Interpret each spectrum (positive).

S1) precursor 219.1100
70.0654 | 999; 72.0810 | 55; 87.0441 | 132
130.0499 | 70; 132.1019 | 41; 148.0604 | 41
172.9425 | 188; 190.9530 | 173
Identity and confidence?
Ion formula probably C10H16N2NaO2+. Another ion of the same compound would help confirm this. Observed at 0.7 min.
Peak formulas, by exact mass: m/z 132.1019 C6H14NO2+ (loss of C4H2NNa); m/z 87.0441 C4H7O2+; m/z 72.0810 C4H10N+; m/z 70.0654 C4H8N+

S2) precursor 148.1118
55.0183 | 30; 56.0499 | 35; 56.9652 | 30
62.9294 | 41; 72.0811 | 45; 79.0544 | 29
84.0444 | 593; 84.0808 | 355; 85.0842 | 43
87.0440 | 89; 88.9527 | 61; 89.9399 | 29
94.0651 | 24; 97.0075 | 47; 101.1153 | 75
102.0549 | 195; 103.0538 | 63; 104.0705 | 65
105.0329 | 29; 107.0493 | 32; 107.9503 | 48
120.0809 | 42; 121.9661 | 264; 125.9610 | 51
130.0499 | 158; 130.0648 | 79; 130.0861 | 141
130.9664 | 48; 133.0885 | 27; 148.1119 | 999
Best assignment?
Ion formula probably C10H14N+. This scan alone may not settle the call. Observed at 0.6 min.

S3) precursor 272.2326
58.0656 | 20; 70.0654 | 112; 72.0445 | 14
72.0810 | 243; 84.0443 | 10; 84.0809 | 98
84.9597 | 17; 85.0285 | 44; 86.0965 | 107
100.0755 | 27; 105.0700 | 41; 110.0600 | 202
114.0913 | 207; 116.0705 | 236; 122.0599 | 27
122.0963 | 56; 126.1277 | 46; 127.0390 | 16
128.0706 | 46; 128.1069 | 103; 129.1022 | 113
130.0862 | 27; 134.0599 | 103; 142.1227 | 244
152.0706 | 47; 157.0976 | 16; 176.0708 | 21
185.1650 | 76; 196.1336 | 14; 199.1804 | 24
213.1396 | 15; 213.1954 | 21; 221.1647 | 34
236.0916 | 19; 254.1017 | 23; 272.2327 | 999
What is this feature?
C14H30N3O2+; most likely C14H29N3O2 as [M+H]+. No structure assigned. Observed at 0.6 min.
Candidates for C14H29N3O2 [M+H]+, with the chance of each: CCCC(=O)NCCCCNCCCCNC(C)=O (in silico), p=17%; other, p=83%
Peak formulas, by exact mass: m/z 272.2327 precursor; m/z 213.1954 C12H25N2O+ (loss of C2H5NO); m/z 199.1804 C11H23N2O+ (loss of C3H7NO); m/z 185.1650 C10H21N2O+ (loss of C4H9NO); m/z 157.0976 C7H13N2O2+; m/z 142.1227 C8H16NO+; m/z 134.0599 C8H8NO+; m/z 130.0862 C6H12NO2+; m/z 129.1022 C6H13N2O+; m/z 128.1069 C7H14NO+; m/z 128.0706 C6H10NO2+; m/z 126.1277 C8H16N+; m/z 122.0963 C8H12N+; m/z 122.0599 C7H8NO+; m/z 116.0705 C5H10NO2+; m/z 114.0913 C6H12NO+; m/z 110.0600 C6H8NO+; m/z 105.0700 C8H9+; m/z 100.0755 C5H10NO+; m/z 86.0965 C5H12N+; m/z 85.0285 C4H5O2+; m/z 84.0809 C5H10N+; m/z 84.0443 C4H6NO+; m/z 72.0810 C4H10N+; m/z 72.0445 C3H6NO+; m/z 70.0654 C4H8N+; m/z 58.0656 C3H8N+

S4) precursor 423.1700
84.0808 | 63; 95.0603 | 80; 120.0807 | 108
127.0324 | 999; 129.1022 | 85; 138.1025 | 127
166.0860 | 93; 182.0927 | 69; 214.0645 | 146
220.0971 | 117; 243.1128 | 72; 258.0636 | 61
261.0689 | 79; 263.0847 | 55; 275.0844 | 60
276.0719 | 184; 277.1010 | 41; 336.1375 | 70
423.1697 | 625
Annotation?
Ranked ion formulas (unconfirmed): C19H27N4O5S+ (100% of fragment height). Fragments with one fitting formula: 138.1025 C7H12N3+, 129.1022 C6H13N2O+, 120.0807 C8H10N+, 95.0603 C5H7N2+, 84.0808 C5H10N+. Observed at 0.5 min.

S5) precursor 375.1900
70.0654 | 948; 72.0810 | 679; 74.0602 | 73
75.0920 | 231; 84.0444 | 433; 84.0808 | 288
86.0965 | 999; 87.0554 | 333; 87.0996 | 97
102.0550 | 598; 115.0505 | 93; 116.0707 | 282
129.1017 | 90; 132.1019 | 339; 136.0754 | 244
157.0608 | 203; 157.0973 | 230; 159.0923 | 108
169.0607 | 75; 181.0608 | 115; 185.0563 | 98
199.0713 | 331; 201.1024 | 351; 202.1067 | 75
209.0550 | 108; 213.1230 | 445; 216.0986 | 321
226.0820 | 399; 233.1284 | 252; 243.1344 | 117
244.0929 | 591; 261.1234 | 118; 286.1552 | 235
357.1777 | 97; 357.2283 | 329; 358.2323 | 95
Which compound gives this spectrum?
Ion formula probably C20H27N2O5+. This scan alone may not settle the call. Observed at 0.9 min.
Peak formulas, by exact mass: m/z 286.1552 C18H22O3+•; m/z 261.1234 C14H17N2O3+; m/z 243.1344 C11H19N2O4+; m/z 233.1284 C13H17N2O2+; m/z 213.1230 C10H17N2O3+; m/z 209.0550 C9H9N2O4+; m/z 201.1024 C12H13N2O+; m/z 199.0713 C8H11N2O4+; m/z 185.0563 C7H9N2O4+; m/z 181.0608 C8H9N2O3+; m/z 169.0607 C7H9N2O3+; m/z 159.0923 C10H11N2+; m/z 157.0973 C7H13N2O2+; m/z 157.0608 C6H9N2O3+; m/z 136.0754 C8H10NO+; m/z 132.1019 C6H14NO2+; m/z 129.1017 C6H13N2O+; m/z 116.0707 C5H10NO2+; m/z 115.0505 C4H7N2O2+; m/z 102.0550 C4H8NO2+; m/z 87.0554 C3H7N2O+; m/z 86.0965 C5H12N+; m/z 84.0808 C5H10N+; m/z 84.0444 C4H6NO+; m/z 75.0920 C3H11N2+; m/z 74.0602 C3H8NO+; m/z 72.0810 C4H10N+; m/z 70.0654 C4H8N+

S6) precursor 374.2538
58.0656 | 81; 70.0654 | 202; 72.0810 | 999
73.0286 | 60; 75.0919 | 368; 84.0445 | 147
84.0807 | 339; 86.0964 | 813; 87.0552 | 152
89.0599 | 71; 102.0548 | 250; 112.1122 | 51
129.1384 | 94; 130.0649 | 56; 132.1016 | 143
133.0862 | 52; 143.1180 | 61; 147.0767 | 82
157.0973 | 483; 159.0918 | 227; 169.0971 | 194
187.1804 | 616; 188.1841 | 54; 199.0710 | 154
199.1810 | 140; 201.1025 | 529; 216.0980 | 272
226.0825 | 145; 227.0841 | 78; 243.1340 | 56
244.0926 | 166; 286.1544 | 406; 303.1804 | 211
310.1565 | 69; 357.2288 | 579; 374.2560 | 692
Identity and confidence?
Ranked ion formulas (unconfirmed): C20H32N5O2+ (85% of fragment height). The first would be C20H31N5O2 as [M+H]+. Under C20H32N5O2+: peaks explained: 357.2288 C20H29N4O2+, 303.1804 C16H23N4O2+, 286.1544 C16H20N3O2+, 201.1025 C12H13N2O+, 199.1810 C11H23N2O+, 187.1804 C10H23N2O+, 169.0971 C8H13N2O2+, 159.0918 C10H11N2+, 157.0973 C7H13N2O2+, 143.1180 C7H15N2O+, 132.1016 C6H14NO2+, 130.0649 C9H8N+, 129.1384 C7H17N2+, 112.1122 C7H14N+, 102.0548 C4H8NO2+, 87.0552 C3H7N2O+, 86.0964 C5H12N+, 84.0807 C5H10N+, 84.0445 C4H6NO+, 75.0919 C3H11N2+, 73.0286 C3H5O2+, 72.0810 C4H10N+, 70.0654 C4H8N+, 58.0656 C3H8N+. Mass differences fit NH3 to 357.2288. Observed at 0.9 min.

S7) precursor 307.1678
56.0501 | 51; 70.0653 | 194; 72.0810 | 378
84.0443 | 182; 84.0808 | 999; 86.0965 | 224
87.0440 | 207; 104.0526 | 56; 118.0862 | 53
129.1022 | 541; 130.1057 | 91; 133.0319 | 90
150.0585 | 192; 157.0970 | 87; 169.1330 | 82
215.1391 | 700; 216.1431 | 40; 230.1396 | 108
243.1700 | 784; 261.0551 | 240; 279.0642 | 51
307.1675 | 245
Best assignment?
Ion formula probably C13H27N2O4S+. Observed at 0.9 min.
Peak formulas, by exact mass: m/z 307.1675 precursor; m/z 243.1700 C12H23N2O3+ (loss of CH4OS); m/z 230.1396 C11H20NO4+ (loss of C2H7NS); m/z 215.1391 C10H19N2O3+ (loss of C3H8OS); m/z 169.1330 C9H17N2O+; m/z 157.0970 C7H13N2O2+; m/z 150.0585 C5H12NO2S+; m/z 133.0319 C5H9O2S+; m/z 129.1022 C6H13N2O+; m/z 118.0862 C5H12NO2+; m/z 104.0526 C4H10NS+; m/z 87.0440 C4H7O2+; m/z 86.0965 C5H12N+; m/z 84.0808 C5H10N+; m/z 84.0443 C4H6NO+; m/z 72.0810 C4H10N+; m/z 70.0653 C4H8N+; m/z 56.0501 C3H6N+

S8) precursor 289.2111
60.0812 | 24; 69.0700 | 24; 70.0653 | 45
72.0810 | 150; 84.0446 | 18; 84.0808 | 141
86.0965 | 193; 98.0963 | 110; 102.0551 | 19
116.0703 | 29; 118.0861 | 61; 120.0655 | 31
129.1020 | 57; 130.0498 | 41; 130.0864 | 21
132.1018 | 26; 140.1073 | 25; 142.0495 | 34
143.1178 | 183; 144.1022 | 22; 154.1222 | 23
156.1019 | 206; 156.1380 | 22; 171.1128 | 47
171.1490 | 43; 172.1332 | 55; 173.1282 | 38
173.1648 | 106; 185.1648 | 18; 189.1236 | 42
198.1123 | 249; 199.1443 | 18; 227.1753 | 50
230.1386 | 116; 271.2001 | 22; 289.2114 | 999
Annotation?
Ranked ion formulas (unconfirmed): C14H29N2O4+ (92% of fragment height). The first would be C14H28N2O4 as [M+H]+. Under C14H29N2O4+: main product ions: 230.1386 C11H20NO4+, 227.1753 C12H23N2O2+, 199.1443 C10H19N2O2+, 189.1236 C8H17N2O3+, 185.1648 C10H21N2O+, 173.1648 C9H21N2O+, 173.1282 C8H17N2O2+, 172.1332 C9H18NO2+, 171.1490 C9H19N2O+, 171.1128 C8H15N2O2+, 156.1380 C9H18NO+, 156.1019 C8H14NO2+, 154.1222 C9H16NO+, 144.1022 C7H14NO2+, 143.1178 C7H15N2O+, 142.0495 C6H8NO3+, 140.1073 C8H14NO+, 132.1018 C6H14NO2+, 130.0864 C6H12NO2+, 130.0498 C5H8NO3+, 129.1020 C6H13N2O+, 120.0655 C4H10NO3+, 118.0861 C5H12NO2+, 116.0703 C5H10NO2+, 102.0551 C4H8NO2+, 98.0963 C6H12N+, 86.0965 C5H12N+, 84.0808 C5H10N+, 84.0446 C4H6NO+, 72.0810 C4H10N+, 70.0653 C4H8N+, 69.0700 C5H9+, 60.0812 C3H10N+. Mass differences fit C3H9N to 230.1386. Observed at 0.5 min.

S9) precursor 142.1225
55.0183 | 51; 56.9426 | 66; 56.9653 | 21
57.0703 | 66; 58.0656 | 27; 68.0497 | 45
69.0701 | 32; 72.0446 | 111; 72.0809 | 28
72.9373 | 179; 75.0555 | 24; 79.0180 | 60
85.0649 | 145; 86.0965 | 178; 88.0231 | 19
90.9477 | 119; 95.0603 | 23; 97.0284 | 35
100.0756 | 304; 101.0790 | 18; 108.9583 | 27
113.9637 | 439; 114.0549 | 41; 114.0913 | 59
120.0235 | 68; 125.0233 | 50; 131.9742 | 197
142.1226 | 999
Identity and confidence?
Ion formula C8H16NO+; adduct and structure open. This scan alone may not settle the call. Observed at 0.6 min.

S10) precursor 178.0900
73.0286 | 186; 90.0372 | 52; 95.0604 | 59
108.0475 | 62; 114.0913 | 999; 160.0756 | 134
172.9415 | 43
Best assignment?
C7H16NO2S+; most likely C7H15NO2S as [M+H]+. No structure assigned. Observed at 0.6 min.
Peak formulas, by exact mass: m/z 114.0913 C6H12NO+ (loss of CH4OS); m/z 108.0475 C3H10NOS+ (loss of C4H6O); m/z 90.0372 C3H8NS+ (loss of C4H8O2); m/z 73.0286 C3H5O2+

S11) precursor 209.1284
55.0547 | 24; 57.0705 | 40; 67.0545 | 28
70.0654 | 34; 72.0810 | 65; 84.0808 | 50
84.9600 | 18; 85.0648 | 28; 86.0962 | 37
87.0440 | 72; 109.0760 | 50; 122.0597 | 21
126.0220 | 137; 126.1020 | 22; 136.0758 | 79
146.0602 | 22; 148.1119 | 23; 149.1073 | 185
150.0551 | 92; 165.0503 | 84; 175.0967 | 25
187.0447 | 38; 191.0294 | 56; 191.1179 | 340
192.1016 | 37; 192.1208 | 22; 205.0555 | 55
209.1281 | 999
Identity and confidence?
Ion formula probably C11H17N2O2+. Observed at 0.6 min.
Peak formulas, by exact mass: m/z 209.1281 precursor; m/z 192.1016 C11H14NO2+ (loss of NH3); m/z 191.1179 C11H15N2O+ (loss of H2O); m/z 150.0551 C8H8NO2+ (loss of C3H9N); m/z 149.1073 C9H13N2+ (loss of C2H4O2); m/z 148.1119 C10H14N+ (loss of CH3NO2); m/z 146.0602 C9H8NO+ (loss of C2H9NO); m/z 136.0758 C8H10NO+ (loss of C3H7NO); m/z 122.0597 C7H8NO+ (loss of C4H9NO); m/z 109.0760 C6H9N2+; m/z 87.0440 C4H7O2+; m/z 86.0962 C5H12N+; m/z 85.0648 C5H9O+; m/z 84.0808 C5H10N+; m/z 72.0810 C4H10N+; m/z 70.0654 C4H8N+; m/z 67.0545 C5H7+; m/z 57.0705 C4H9+; m/z 55.0547 C4H7+

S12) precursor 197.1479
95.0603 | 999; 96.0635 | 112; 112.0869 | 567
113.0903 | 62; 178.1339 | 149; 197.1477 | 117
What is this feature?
C10H18N3O+; most likely C10H17N3O as [M+H]+. No structure assigned. What was isolated is the M+1 isotope of that ion. Observed at 0.8 min.

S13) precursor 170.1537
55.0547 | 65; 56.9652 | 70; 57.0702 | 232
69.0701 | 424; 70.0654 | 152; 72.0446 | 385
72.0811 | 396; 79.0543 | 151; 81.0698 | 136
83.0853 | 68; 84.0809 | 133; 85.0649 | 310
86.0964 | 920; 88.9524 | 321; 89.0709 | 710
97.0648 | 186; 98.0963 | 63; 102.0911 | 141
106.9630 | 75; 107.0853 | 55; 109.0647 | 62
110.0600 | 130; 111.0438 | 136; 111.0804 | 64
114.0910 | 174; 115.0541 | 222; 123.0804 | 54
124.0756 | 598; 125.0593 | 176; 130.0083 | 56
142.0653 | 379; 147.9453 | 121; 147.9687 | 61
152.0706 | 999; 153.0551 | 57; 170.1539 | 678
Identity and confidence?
C10H20NO+; most likely C10H19NO as [M+H]+. No structure assigned. Observed at 0.9 min.

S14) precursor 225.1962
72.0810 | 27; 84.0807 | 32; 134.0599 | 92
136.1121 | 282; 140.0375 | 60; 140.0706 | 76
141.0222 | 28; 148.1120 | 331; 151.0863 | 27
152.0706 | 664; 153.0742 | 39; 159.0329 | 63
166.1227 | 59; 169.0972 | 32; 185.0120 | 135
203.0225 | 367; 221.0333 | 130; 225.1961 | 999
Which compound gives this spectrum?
Fragments with one fitting formula: 166.1227 C10H16NO+, 136.1121 C9H14N+. Observed at 0.6 min.

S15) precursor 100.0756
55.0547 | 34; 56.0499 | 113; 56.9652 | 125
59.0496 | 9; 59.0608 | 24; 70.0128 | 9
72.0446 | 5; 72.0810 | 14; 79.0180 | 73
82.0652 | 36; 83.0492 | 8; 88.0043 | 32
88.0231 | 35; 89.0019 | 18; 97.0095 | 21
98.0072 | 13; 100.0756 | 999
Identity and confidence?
Ion formula probably C5H10NO+. Possibly formed in the source. Observed at 0.8 min.

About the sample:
Source given for the study: environmental samples
Mass spectrometer: Q Exactive
Study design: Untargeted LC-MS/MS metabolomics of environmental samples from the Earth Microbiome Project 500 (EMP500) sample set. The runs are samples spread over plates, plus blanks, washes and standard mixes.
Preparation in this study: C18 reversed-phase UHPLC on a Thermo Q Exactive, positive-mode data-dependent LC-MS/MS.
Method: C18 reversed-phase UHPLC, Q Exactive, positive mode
Title: EMP 500 Metabolomics
Keywords: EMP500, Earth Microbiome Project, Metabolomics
